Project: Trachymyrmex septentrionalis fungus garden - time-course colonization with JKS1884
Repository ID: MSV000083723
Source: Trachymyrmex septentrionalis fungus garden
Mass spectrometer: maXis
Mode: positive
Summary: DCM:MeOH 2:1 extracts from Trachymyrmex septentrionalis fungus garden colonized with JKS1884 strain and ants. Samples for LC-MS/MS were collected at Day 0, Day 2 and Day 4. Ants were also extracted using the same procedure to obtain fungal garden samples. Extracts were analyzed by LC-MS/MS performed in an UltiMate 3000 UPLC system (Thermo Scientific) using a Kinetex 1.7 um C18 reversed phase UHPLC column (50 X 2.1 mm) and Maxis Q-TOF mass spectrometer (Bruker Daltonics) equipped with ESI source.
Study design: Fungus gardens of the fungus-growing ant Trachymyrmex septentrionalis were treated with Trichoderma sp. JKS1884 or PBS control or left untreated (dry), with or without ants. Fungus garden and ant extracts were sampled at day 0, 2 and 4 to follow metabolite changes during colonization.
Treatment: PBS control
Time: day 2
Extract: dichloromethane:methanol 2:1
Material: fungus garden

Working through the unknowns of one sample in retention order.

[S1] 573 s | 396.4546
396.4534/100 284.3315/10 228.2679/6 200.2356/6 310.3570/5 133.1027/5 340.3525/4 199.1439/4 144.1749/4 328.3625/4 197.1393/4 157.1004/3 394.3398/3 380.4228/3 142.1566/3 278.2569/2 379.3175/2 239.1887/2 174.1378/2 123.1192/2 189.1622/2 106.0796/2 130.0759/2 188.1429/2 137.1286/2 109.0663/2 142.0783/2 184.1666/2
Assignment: Low-mass fragments fit 144.1749 C9H22N+, 133.1027 C10H13+, 109.0663 C7H9O+. Formula: undetermined. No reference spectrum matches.

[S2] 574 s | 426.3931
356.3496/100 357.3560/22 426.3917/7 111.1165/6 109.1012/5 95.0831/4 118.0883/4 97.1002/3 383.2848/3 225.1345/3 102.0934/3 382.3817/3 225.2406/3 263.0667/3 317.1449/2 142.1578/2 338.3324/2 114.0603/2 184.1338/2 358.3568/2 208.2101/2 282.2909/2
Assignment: Composition C26H52NO3+; not identified further. A better scan would help confirm this.

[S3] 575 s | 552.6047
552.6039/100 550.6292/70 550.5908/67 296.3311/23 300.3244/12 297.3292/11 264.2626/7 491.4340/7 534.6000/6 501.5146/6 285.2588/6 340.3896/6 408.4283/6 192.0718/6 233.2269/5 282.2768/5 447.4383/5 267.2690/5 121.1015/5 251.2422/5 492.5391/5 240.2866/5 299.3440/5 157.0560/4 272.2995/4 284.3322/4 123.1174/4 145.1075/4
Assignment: Low-mass fragments fit 123.1174 C9H15+, 121.1015 C9H13+. Formula: undetermined. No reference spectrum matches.

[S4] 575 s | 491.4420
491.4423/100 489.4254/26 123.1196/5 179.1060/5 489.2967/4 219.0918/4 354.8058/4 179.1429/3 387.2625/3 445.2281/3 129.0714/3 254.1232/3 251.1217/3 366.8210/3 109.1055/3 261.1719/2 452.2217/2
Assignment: Ion formula probably C30H60NaO3+. A better scan would help confirm this.

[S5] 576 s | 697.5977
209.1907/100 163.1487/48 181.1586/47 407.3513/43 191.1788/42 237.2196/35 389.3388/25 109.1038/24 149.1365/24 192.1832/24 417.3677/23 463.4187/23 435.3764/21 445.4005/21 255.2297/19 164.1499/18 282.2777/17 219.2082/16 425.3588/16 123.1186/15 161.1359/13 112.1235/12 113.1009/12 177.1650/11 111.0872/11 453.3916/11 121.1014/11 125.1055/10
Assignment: Low-mass fragments fit 163.1487 C12H19+, 121.1014 C9H13+. Formula: undetermined. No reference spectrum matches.

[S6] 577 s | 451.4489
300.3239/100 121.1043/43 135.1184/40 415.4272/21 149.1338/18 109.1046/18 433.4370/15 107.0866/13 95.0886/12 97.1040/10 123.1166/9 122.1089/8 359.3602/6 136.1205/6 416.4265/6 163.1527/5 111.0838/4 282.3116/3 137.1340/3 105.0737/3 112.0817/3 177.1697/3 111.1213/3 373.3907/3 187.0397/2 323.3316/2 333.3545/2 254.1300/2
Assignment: Ion formula probably C30H59O2+. A better scan would help confirm this. Much of the strong signal is not assigned to this ion.

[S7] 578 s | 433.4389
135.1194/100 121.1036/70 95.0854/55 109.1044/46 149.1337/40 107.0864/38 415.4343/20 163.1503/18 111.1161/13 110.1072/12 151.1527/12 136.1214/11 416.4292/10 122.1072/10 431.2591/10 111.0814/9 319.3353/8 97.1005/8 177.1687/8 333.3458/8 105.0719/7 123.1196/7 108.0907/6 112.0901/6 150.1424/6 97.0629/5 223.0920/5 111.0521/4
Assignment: Ion formula probably C30H57O+. Much of the strong signal is not assigned to this ion.

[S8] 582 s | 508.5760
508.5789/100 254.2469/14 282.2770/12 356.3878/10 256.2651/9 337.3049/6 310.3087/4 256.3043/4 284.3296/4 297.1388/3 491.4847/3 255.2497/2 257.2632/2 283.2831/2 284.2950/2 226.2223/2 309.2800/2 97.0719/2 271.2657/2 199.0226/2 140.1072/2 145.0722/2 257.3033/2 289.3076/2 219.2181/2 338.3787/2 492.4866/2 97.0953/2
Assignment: Formula: undetermined. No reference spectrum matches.

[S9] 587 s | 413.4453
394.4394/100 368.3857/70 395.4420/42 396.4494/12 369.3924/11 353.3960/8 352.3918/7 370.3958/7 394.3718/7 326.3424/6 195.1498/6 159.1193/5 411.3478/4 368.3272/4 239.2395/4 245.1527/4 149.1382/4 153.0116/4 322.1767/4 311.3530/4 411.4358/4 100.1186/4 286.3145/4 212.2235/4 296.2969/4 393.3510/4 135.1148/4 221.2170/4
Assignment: Ion formula probably C26H57N2O+. This ion alone may not settle the call. Much of the strong signal is not assigned to this ion.

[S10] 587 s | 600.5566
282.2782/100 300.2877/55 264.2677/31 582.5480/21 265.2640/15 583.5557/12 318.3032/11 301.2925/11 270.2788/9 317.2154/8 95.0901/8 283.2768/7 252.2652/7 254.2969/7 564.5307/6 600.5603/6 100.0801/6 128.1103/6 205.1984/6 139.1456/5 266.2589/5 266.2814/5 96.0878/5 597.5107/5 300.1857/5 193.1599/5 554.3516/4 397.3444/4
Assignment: Ion formula probably C36H74NO5+. A better scan would help confirm this.

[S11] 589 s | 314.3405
282.3159/100 [C19H40N+ loss of CH4O] 283.3179/22 226.2546/17 [C15H32N+ loss of C5H12O] 314.3360/12 184.2096/11 244.2617/11 212.2400/9 254.1372/9 114.1266/9 284.3245/8 254.2810/7 195.1510/7 312.3468/7 188.2304/6
Assignment: Ion formula probably C20H44NO+. A better scan would help confirm this.

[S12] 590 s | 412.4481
394.4420/100 [C27H56N+ loss of H2O] 109.0671/43 352.3938/35 [C24H50N+ loss of C3H8O] 395.4449/27 412.4502/26 [precursor] 97.0675/19 159.1174/13 110.0700/11 410.4417/10 395.3694/10 173.1349/9 241.1918/8 100.1155/8 121.1038/8 353.3999/7 201.1725/7 177.1618/6 123.0870/6 157.1093/5 171.1139/5 147.1155/5 354.3981/5 133.0984/5 163.1175/5 245.1859/5 282.3087/5 283.2389/5 145.1033/5
Assignment: Composition C27H58NO+; not identified further. A better scan would help confirm this.

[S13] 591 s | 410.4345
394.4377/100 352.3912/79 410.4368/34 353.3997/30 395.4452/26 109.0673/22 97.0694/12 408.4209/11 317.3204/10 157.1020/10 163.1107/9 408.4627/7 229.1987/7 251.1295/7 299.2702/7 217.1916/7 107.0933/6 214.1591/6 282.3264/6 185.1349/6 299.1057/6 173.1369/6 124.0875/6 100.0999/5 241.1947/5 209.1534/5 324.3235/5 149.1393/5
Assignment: Composition C27H56NO+; not identified further. A better scan would help confirm this.

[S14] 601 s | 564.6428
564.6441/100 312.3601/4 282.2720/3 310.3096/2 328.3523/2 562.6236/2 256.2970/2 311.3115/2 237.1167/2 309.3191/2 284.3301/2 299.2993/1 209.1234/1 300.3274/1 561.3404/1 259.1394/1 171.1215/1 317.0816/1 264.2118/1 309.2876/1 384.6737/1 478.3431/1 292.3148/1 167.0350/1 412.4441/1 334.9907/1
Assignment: Ion formula probably C39H82N+.

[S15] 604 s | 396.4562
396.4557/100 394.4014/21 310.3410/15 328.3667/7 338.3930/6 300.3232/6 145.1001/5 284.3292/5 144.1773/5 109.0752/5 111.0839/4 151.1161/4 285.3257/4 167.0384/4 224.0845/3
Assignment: Ion formula probably C27H58N+. A better scan would help confirm this.
